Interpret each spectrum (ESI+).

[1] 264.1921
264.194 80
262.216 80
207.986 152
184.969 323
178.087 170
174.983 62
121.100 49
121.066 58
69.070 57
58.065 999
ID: Best ion formula, uncertain: C16H26NO2+. A better scan would help confirm this. Retention time: 326 s.
Peaks: 58.065 C3H8N+; 69.070 C5H9+; 178.087 C10H12NO2+ (C6H14 lost); 264.194 C16H26NO2+ precursor

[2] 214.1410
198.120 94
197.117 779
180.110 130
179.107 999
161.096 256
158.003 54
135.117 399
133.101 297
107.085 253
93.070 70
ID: Likely Loliolide, CC1(C)CC(O)CC2(C)OC(=O)C=C12 (C11H16O3, [M+NH4]+). Retention time: 353 s.
Possible structures for C11H16O3 [M+NH4]+ (probability): Loliolide, CC1(C)CC(O)CC2(C)OC(=O)C=C12 0.73; 8-hydroxy-5,5-dimethyl-4-oxatricyclo[5.2.1.02,6]decan-3-one, CC1(C)OC(=O)C2C3CC(O)C(C3)C21 0.07; something else 0.20
Peaks: 93.070 C7H9+; 107.085 C8H11+; 135.117 C10H15+ (CH5NO3 lost); 161.096 C11H13O+ (2 H2O + NH3 lost); 179.107 C11H15O2+ (H2O + NH3 lost); 197.117 C11H17O3+ (NH3 lost)

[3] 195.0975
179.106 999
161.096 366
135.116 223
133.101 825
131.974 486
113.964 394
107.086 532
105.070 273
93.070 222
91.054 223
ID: Best ion formula, uncertain: C9H16NaO3+. This spectrum alone may not be enough to confirm it. Some main peaks are unassigned, so the spectrum may be mixed. Retention time: 368 s.

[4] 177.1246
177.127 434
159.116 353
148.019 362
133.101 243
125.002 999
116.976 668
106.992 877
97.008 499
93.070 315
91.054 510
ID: Ion C12H17O+, likely [M+H]+ of C12H16O; structure open. Some main peaks are unassigned, so the spectrum may be mixed. Retention time: 393 s.

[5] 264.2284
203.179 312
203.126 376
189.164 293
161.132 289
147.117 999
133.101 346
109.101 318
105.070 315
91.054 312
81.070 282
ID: Best ion formula, uncertain: C17H30NO+. Retention time: 429 s.
Peaks: 81.070 C6H9+; 91.054 C7H7+; 105.070 C8H9+; 109.101 C8H13+; 147.117 C11H15+; 161.132 C12H17+; 189.164 C14H21+ (C3H9NO lost); 203.179 C15H23+ (C2H7NO lost)

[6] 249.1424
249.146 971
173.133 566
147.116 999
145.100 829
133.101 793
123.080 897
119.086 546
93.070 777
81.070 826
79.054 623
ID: Best ion formula, uncertain: C13H22NaO3+. Another ion of the same compound would help confirm this. Retention time: 431 s.
Peaks: 79.054 C6H7+; 81.070 C6H9+; 93.070 C7H9+; 119.086 C9H11+; 123.080 C8H11O+; 145.100 C11H13+; 147.116 C11H15+; 173.133 C13H17+ (H5NaO3 lost); 249.146 C13H22NaO3+ precursor

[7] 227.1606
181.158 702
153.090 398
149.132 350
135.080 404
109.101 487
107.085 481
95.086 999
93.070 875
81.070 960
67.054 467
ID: Best ion formula, uncertain: C13H23O3+. Another ion of the same compound would help confirm this. Retention time: 456 s.
Peaks: 67.054 C5H7+; 81.070 C6H9+; 93.070 C7H9+; 95.086 C7H11+; 107.085 C8H11+; 109.101 C8H13+; 149.132 C11H17+ (C2H6O3 lost); 153.090 C9H13O2+ (C4H10O lost); 181.158 C12H21O+ (CH2O2 lost)

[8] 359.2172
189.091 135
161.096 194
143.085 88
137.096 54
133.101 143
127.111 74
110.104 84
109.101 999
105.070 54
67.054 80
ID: Ion C22H31O4+, likely [M+H]+ of C22H30O4; structure open. Retention time: 472 s.
Peaks: 67.054 C5H7+; 105.070 C8H9+; 109.101 C8H13+; 127.111 C8H15O+; 137.096 C9H13O+; 143.085 C11H11+; 161.096 C11H13O+; 189.091 C12H13O2+

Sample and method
Source: Taonia atomaria
Instrument: LCMS q-TOF
Material: thallus surface
Extract: methanol surface dip (5 s)
Study: Taonia atomaria intrathallE project LCMS pos
